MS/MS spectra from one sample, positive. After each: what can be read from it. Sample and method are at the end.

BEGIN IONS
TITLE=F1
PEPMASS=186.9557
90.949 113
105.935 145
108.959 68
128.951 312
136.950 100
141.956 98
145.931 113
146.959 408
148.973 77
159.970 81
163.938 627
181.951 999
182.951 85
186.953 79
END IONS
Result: Reads as inorganic or metal-containing ion. (p = 0.80). Observed at 14.8 min.

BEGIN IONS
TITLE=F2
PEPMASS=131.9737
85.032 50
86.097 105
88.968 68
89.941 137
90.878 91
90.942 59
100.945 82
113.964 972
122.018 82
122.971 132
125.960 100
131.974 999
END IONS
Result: Reads as inorganic or metal-containing ion. (p = 0.80). Observed at 14.9 min.

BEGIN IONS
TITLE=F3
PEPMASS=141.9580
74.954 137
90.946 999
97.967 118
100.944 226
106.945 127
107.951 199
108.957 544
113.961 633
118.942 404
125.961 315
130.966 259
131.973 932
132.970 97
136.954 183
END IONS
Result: Reads as inorganic or metal-containing ion. (p = 0.80). Observed at 14.9 min.

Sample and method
MS platform: maXis 4G
Run type: blank
Study: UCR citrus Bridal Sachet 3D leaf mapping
